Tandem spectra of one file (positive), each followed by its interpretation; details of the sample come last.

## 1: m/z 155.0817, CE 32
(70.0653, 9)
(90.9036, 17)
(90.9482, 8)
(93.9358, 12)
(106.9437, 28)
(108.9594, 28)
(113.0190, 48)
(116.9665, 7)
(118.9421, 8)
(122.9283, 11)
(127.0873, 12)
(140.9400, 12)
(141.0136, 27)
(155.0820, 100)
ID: The ion is C7H11N2O2+. Another ion of the same compound would help confirm this. Much of the strong signal is not assigned to this ion. The spectrum may be mixed. Retention 2.8 min.

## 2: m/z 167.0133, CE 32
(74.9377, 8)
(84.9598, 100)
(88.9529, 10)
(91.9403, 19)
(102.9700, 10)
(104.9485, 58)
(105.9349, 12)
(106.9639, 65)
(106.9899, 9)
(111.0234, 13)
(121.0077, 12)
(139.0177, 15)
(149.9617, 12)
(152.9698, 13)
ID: Reads as inorganic or metal-containing ion. The spectrum may be mixed. Retention 2.8 min.

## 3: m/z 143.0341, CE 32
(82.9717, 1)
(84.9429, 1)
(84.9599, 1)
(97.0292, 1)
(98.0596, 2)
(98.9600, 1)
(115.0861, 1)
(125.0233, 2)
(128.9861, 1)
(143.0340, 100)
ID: Losses from the precursor: H2O to 125.0233, CH2O2 to 97.0292. C6H7O4+; most likely C6H6O4 as [M+H]+. No structure assigned. The spectrum may be mixed. Retention 2.9 min.

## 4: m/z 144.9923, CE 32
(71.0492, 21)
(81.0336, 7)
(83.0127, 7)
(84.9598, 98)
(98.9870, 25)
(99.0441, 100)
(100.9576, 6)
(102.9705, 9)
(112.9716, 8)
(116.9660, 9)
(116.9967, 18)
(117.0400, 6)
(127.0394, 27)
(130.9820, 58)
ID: Reads as inorganic or metal-containing ion. This scan alone may not settle the call. The spectrum may be mixed. Retention 2.9 min.

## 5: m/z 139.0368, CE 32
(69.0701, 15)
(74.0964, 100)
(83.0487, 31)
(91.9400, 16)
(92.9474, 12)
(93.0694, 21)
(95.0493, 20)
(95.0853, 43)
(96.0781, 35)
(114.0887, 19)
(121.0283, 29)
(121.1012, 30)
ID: Unknown. The spectrum may be mixed. Retention 2.9 min.

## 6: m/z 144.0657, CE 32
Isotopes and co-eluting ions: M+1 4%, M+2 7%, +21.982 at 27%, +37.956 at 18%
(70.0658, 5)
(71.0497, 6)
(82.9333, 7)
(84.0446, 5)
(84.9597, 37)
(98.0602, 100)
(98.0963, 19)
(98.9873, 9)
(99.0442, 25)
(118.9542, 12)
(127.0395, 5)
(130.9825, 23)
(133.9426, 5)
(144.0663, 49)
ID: Losses from the precursor: CH3NO to 99.0442, CH2O2 to 98.0602. The ion is C6H10NO3+. This scan alone may not settle the call. Retention 2.9 min.

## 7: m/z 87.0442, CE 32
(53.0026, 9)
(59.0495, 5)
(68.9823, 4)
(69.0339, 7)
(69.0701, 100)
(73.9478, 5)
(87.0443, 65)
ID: Tentative composition C4H7O2+. This spectrum alone may not be enough to confirm it. Much of the strong signal is not assigned to this ion. The spectrum may be mixed. Retention 2.9 min.

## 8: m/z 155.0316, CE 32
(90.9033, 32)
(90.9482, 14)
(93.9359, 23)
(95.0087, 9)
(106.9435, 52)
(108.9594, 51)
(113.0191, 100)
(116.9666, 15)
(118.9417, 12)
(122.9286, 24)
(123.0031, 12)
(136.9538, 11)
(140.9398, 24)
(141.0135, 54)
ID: Tentative composition C5H8NaO4+. May be an in-source fragment. Much of the strong signal is not assigned to this ion. The spectrum may be mixed. Retention 2.9 min.

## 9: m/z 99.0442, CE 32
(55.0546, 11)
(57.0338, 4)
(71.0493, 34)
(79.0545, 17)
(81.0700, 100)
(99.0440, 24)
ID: Losses from the precursor: CO to 71.0493. Tentative composition C5H7O2+. This scan alone may not settle the call. The spectrum may be mixed. Retention 2.9 min.

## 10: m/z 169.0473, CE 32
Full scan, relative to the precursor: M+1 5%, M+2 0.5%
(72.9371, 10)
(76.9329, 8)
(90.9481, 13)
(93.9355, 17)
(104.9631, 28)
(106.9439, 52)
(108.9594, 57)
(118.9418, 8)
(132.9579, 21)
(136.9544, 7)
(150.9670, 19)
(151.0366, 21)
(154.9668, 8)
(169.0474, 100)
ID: Losses from the precursor: H2O to 151.0366. The ion is C6H10NaO4+. Another ion of the same compound would help confirm this. Much of the strong signal is not assigned to this ion. Retention 2.9 min.

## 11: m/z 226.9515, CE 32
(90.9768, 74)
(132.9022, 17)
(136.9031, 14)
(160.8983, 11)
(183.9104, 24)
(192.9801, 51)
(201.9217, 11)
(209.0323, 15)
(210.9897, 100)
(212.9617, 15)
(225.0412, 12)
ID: Reads as inorganic or metal-containing ion. The spectrum may be mixed. Retention 2.9 min.

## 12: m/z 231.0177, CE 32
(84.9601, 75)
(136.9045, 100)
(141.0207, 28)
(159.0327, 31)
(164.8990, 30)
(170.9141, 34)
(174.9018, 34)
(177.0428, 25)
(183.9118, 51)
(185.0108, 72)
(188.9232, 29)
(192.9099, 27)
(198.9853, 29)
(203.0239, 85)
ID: Reads as inorganic or metal-containing ion. The spectrum may be mixed. Retention 2.9 min.

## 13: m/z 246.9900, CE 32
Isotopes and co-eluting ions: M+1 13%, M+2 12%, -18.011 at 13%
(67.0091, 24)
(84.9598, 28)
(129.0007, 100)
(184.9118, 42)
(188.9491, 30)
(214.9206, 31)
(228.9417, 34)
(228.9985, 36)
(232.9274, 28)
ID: Reads as inorganic or metal-containing ion. Retention 2.9 min.

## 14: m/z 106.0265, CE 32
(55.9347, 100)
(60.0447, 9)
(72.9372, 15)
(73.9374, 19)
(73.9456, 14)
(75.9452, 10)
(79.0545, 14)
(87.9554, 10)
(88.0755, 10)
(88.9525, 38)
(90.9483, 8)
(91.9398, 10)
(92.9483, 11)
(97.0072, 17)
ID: No confident match or formula. The spectrum may be mixed. Retention 3.0 min.

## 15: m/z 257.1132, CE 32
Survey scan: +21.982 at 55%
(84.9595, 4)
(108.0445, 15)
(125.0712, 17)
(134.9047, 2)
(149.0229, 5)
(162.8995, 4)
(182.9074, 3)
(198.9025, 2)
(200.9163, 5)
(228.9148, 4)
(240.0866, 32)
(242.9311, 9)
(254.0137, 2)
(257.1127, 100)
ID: Losses from the precursor: NH3 to 240.0866, C5H8O4 to 125.0712. C11H17N2O5+; most likely C11H16N2O5 as [M+H]+. No structure assigned. This scan alone may not settle the call. Retention 3.0 min.
Ranked candidates for C11H16N2O5 [M+H]+: 1-(beta-Ribofuranosyl)-1,4-dihydronicotinamide, NC(=O)C1=CN(C2OC(CO)C(O)C2O)C=CC1: 0.42; O=C(NC1OC(CO)C(O)C1O)C1C=NC=CC1: 0.06; NC(=O)C1=CN(C2(O)COC(CO)C2O)C=CC1: 0.03; NC(=O)C1(C2OC(CO)C(O)C2O)C=CC=NC1: 0.03; none of these: 0.46

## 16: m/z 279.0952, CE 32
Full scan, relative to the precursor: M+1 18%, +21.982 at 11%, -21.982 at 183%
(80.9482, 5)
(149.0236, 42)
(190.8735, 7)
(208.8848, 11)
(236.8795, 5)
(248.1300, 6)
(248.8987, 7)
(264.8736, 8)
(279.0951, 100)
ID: The ion is C11H16N2NaO5+. This scan alone may not settle the call. Retention 3.0 min.

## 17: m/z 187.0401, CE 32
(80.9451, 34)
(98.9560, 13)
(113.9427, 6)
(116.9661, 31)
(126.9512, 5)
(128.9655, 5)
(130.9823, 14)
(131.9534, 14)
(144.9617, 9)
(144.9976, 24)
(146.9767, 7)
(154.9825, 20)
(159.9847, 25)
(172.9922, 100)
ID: Reads as inorganic or metal-containing ion. The spectrum may be mixed. Retention 3.0 min.

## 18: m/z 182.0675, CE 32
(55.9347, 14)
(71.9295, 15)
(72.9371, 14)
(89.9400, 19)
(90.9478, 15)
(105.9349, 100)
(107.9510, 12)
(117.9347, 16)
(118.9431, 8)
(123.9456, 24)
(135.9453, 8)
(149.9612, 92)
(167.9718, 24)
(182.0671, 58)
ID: The ion is C6H8N5O2+. This scan alone may not settle the call. Much of the strong signal is not assigned to this ion. The spectrum may be mixed. Retention 3.0 min.

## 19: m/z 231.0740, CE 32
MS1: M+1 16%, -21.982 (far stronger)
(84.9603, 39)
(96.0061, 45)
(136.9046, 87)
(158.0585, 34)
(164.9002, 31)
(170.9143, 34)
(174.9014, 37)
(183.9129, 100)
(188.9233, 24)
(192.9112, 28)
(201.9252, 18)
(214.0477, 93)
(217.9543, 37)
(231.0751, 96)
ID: Losses from the precursor: NH3 to 214.0477. The ion is C10H12N2NaO3+. Much of the strong signal is not assigned to this ion. Retention 3.0 min.

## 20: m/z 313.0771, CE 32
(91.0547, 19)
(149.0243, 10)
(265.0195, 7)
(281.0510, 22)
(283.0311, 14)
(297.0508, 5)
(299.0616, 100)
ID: Losses from the precursor: CH4O to 281.0510. Fragments with one fitting formula: 91.0547 C7H7+. Retention 3.0 min.

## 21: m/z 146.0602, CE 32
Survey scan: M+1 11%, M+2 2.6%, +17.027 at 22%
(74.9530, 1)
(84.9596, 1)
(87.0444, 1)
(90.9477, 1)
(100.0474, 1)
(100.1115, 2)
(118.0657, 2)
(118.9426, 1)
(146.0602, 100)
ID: Losses from the precursor: CO to 118.0657. Tentative composition C9H8NO+. Retention 3.0 min.

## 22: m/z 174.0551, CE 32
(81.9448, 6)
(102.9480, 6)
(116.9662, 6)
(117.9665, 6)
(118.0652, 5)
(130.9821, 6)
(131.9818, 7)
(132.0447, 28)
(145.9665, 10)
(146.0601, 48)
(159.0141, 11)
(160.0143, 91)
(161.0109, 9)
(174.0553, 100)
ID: Losses from the precursor: CO to 146.0601, C2H2O to 132.0447. Tentative composition C10H8NO2+. May be an in-source fragment. The spectrum may be mixed. Retention 3.0 min.

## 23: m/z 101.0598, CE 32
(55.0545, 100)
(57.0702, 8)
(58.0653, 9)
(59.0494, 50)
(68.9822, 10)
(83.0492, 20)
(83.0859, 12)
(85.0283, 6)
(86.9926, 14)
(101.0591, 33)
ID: Losses from the precursor: C2H2O to 59.0494, CH2O2 to 55.0545. Tentatively 5-valerolactone, O=C1CCCCO1 or a related isomer (C5H8O2, [M+H]+). The spectrum may be mixed. Retention 3.0 min.
Ranked candidates for C5H8O2 [M+H]+: 5-valerolactone, O=C1CCCCO1: 0.27; Gamma-Valerolactone, CC1CCC(=O)O1: 0.06; 4-pentenoic acid, C=CCCC(=O)O: 0.04; none of these: 0.63

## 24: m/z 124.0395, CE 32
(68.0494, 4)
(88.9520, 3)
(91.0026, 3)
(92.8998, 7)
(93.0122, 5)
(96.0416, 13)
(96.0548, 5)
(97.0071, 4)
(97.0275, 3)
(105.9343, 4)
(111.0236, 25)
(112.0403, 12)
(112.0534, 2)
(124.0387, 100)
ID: Tentative composition C6H6NO2+. May be an in-source fragment. The spectrum may be mixed. Retention 3.1 min.

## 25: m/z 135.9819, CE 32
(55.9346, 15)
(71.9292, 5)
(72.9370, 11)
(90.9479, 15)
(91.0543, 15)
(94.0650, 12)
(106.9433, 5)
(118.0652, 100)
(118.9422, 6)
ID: Reads as inorganic or metal-containing ion. The spectrum may be mixed. Retention 3.1 min.

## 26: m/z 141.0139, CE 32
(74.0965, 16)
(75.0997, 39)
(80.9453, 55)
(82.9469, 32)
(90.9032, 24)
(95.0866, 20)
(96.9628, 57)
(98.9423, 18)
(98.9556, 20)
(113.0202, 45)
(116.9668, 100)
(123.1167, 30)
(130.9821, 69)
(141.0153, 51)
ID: Reads as inorganic or metal-containing ion. The spectrum may be mixed. Retention 3.1 min.

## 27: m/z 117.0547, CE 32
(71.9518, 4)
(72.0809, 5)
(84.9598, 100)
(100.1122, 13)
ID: Tentative composition C5H9O3+. Another ion of the same compound would help confirm this. Much of the strong signal is not assigned to this ion. The spectrum may be mixed. Retention 3.1 min.

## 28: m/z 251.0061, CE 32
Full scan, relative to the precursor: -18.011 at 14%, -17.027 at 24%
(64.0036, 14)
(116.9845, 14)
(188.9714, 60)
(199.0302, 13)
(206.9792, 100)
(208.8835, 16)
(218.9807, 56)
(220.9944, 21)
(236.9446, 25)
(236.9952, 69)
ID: Reads as inorganic or metal-containing ion. Retention 3.1 min.

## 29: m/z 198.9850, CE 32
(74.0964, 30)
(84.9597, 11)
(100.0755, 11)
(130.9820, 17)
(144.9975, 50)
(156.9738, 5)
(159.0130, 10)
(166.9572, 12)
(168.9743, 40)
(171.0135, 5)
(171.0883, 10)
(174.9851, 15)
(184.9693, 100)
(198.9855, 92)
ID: Reads as inorganic or metal-containing ion. The spectrum may be mixed. Retention 3.1 min.

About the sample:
Organism or sample type: Homo sapiens
Mass spectrometer: Thermo Q Exactive HF-X Orbitrap
Study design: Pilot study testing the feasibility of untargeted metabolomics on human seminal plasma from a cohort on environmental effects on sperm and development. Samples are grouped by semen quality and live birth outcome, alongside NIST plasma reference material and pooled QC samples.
Material: NIST SRM 1950 blood plasma
Run type: standard
Run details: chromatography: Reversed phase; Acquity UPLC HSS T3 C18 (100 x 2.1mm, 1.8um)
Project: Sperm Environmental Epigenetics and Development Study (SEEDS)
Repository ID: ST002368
